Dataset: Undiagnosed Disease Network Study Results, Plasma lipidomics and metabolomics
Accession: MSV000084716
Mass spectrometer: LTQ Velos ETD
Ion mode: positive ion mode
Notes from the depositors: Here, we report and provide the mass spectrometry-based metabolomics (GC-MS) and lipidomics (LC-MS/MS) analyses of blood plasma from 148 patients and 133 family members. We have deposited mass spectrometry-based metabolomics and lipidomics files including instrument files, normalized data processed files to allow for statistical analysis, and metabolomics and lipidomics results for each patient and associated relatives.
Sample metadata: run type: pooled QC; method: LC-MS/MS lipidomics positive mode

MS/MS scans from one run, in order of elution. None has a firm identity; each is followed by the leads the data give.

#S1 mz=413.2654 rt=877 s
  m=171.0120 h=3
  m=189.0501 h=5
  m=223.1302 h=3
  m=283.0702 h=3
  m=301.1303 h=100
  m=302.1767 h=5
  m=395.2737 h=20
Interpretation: Ion formula probably C24H38NaO4+. This ion alone may not settle the call. Much of the strong signal is not assigned to this ion.

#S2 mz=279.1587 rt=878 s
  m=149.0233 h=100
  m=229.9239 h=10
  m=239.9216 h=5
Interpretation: C16H23O4+; most likely C16H22O4 as [M+H]+. No structure assigned. Class: Benzene and substituted derivatives. Confidence 0.92.
Annotated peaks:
149.0233 C8H5O3+
Candidates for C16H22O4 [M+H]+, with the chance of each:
Dibutyl phthalate, CCCCOC(=O)c1ccccc1C(=O)OCCCC: 30%
Diisobutyl phthalate, CC(C)COC(=O)c1ccccc1C(=O)OCC(C)C: 8%
MEHP, CCCCC(CC)COC(=O)c1ccccc1C(=O)O: 5%
Octyl hydrogen phthalate, CCCCCCCCOC(=O)c1ccccc1C(=O)O: 5%
other: 52%

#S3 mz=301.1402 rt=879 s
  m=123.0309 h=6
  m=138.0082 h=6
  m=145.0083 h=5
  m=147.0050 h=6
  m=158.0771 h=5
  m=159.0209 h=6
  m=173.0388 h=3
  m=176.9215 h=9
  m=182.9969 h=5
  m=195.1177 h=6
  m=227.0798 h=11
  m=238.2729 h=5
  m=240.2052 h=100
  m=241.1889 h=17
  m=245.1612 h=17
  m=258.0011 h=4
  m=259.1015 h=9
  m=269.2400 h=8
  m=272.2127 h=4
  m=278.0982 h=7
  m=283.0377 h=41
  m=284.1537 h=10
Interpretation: Ion formula probably C16H22NaO4+. A better scan would help confirm this. Much of the strong signal is not assigned to this ion.

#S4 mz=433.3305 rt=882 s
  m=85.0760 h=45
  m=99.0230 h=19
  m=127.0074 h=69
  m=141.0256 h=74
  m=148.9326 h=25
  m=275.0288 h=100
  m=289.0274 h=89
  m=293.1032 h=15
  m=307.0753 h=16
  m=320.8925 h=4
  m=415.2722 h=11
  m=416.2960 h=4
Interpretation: Ion formula probably C27H45O4+. A better scan would help confirm this. Much of the strong signal is not assigned to this ion.

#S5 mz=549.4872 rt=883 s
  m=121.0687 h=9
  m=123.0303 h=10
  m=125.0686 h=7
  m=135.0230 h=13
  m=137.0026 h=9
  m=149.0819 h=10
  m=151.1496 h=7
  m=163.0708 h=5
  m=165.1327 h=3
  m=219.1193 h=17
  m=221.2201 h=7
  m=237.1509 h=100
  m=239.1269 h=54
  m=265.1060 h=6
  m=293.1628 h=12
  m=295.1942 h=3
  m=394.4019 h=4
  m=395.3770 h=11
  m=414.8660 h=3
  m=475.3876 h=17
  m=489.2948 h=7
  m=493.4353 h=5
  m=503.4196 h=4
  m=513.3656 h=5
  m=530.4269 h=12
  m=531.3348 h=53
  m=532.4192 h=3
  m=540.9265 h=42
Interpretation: Ion formula C35H65O4+; adduct and structure open. A better scan would help confirm this.

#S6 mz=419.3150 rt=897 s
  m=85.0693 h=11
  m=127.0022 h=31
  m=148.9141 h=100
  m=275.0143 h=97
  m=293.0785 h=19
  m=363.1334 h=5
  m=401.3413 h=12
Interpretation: Ion formula C26H43O4+; adduct and structure open. A better scan would help confirm this. Much of the strong signal is not assigned to this ion.

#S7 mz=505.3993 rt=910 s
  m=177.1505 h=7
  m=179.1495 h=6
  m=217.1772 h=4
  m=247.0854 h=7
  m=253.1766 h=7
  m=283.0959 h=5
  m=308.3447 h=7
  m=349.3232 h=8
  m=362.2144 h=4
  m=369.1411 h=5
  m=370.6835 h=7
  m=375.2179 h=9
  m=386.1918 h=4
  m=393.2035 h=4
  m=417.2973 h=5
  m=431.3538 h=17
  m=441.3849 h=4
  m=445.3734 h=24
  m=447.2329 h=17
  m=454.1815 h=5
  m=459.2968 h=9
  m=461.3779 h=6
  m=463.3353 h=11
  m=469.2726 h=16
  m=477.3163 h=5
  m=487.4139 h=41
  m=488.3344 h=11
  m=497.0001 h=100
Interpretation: Ion formula probably C30H53N2O4+. A better scan would help confirm this. Much of the strong signal is not assigned to this ion.

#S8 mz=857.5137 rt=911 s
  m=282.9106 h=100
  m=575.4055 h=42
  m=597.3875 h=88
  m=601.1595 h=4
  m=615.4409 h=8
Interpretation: C43H79NaO13P+; most likely C43H79O13P as [M+Na]+. No structure assigned. A better scan would help confirm this. Confidence 0.75.
Annotated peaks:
282.9106 C3HNaO12P+
597.3875 C31H59NaO7P+

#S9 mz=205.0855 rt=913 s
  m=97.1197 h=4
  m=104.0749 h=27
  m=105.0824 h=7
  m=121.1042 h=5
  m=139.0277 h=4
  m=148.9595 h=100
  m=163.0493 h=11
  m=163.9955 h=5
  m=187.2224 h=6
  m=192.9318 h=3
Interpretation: Ion formula probably C12H13O3+. A better scan would help confirm this. Much of the strong signal is not assigned to this ion.

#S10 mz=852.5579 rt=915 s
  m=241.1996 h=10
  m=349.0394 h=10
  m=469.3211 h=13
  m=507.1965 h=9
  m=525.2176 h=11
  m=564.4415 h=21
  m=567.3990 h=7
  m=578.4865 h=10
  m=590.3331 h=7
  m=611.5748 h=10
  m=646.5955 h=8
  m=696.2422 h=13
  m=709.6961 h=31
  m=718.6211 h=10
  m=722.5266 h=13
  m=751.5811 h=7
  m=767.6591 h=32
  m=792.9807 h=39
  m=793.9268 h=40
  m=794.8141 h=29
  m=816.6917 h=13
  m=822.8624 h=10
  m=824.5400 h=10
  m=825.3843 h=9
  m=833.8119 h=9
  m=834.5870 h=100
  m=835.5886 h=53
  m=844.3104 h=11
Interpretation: Ion formula probably C43H83NO13P+. This ion alone may not settle the call. Much of the strong signal is not assigned to this ion.

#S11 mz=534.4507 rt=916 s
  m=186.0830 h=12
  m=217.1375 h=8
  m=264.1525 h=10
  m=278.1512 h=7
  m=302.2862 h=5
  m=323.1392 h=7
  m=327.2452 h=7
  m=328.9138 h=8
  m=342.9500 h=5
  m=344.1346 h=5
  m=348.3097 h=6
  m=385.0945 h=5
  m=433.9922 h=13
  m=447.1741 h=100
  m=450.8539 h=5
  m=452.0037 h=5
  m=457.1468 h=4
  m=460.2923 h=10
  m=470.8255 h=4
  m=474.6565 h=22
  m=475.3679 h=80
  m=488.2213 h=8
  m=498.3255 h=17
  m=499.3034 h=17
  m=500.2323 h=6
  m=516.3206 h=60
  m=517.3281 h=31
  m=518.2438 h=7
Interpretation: Ion formula probably C33H60NO4+. A better scan would help confirm this. Much of the strong signal is not assigned to this ion.

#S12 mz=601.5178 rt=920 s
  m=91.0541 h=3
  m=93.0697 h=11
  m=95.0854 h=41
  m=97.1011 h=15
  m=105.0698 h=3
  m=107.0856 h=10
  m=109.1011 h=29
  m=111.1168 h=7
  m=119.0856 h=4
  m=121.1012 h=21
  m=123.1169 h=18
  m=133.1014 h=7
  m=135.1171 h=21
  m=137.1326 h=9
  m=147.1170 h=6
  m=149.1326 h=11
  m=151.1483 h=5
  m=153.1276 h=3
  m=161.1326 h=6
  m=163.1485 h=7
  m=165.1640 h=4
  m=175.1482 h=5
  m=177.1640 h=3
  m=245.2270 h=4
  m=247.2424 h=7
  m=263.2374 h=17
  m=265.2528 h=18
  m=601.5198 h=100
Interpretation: C39H69O4+; most likely C39H70O5 as [M+H-H2O]+. No structure assigned. Confidence 0.84.
Annotated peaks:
91.0541 C7H7+
93.0697 C7H9+
95.0854 C7H11+
97.1011 C7H13+
105.0698 C8H9+
107.0856 C8H11+
109.1011 C8H13+
111.1168 C8H15+
119.0856 C9H11+
121.1012 C9H13+
123.1169 C9H15+
133.1014 C10H13+
135.1171 C10H15+
137.1326 C10H17+
147.1170 C11H15+
149.1326 C11H17+
151.1483 C11H19+
153.1276 C10H17O+
161.1326 C12H17+
163.1485 C12H19+
165.1640 C12H21+
175.1482 C13H19+
177.1640 C13H21+
245.2270 C18H29+
247.2424 C18H31+
263.2374 C18H31O+
265.2528 C18H33O+
601.5198 C39H69O4+ (precursor)

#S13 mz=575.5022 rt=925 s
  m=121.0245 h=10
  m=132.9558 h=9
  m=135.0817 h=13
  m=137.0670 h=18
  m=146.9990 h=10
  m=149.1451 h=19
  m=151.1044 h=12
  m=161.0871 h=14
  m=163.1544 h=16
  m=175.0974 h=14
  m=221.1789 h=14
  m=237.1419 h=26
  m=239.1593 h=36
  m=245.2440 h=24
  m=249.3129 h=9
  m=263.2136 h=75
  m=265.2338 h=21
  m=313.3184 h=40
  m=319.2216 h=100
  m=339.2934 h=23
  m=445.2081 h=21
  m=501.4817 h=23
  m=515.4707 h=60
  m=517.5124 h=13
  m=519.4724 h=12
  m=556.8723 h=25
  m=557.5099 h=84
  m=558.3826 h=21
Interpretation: Ion formula probably C37H67O4+. A better scan would help confirm this. Much of the strong signal is not assigned to this ion.

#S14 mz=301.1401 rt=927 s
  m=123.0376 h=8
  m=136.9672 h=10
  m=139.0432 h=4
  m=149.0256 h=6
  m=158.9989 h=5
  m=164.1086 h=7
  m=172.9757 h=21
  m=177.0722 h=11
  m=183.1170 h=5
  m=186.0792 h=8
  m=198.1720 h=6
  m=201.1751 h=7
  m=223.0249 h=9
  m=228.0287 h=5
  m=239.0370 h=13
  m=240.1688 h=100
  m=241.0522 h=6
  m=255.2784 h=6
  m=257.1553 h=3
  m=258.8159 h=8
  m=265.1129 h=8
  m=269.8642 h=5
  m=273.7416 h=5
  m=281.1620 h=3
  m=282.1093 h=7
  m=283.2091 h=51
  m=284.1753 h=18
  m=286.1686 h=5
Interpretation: Ion formula C16H22NaO4+; adduct and structure open. This ion alone may not settle the call. Much of the strong signal is not assigned to this ion.

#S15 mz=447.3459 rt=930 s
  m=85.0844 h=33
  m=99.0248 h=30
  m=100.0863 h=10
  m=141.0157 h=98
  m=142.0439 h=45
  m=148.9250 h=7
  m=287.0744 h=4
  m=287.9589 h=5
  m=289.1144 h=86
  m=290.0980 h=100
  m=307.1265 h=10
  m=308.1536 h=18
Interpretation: Ion formula probably C28H47O4+. A better scan would help confirm this. Much of the strong signal is not assigned to this ion.

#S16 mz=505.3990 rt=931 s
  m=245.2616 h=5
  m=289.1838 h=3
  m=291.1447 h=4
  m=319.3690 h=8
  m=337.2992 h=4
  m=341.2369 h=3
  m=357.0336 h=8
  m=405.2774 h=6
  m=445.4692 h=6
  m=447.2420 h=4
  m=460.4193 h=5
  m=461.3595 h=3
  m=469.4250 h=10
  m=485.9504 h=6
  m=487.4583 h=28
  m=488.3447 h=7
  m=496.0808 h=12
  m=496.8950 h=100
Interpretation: Ion formula probably C30H53N2O4+. A better scan would help confirm this. Much of the strong signal is not assigned to this ion.

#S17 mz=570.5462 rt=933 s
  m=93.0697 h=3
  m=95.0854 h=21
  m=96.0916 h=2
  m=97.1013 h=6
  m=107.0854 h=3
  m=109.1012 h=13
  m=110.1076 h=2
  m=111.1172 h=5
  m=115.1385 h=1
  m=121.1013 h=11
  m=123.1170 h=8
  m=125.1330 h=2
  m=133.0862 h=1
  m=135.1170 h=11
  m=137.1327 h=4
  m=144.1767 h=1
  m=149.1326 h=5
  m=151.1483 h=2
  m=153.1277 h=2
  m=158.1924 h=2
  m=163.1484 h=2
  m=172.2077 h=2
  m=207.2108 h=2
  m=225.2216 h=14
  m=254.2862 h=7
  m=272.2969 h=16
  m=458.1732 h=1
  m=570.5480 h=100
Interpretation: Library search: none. No confident formula. Low-mass fragments fit 163.1484 C12H19+, 153.1277 C10H17O+, 151.1483 C11H19+, 149.1326 C11H17+, 137.1327 C10H17+, 135.1170 C10H15+, 133.0862 C6H13O3+, 125.1330 C9H17+, 123.1170 C9H15+, 121.1013 C9H13+, 111.1172 C8H15+, 109.1012 C8H13+, 107.0854 C8H11+, 97.1013 C7H13+, 95.0854 C7H11+, 93.0697 C7H9+.

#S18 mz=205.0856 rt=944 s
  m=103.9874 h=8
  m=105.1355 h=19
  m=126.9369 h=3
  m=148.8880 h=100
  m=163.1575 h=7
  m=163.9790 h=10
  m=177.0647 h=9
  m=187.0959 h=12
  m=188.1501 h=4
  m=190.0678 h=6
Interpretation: Ion formula probably C12H13O3+. A better scan would help confirm this. Much of the strong signal is not assigned to this ion.

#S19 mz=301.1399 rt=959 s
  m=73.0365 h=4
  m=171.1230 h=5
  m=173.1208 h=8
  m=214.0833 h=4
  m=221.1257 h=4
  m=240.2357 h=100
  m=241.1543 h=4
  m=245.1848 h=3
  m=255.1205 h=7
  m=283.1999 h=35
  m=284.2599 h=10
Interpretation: Ion formula C16H22NaO4+; adduct and structure open. This ion alone may not settle the call. Much of the strong signal is not assigned to this ion.
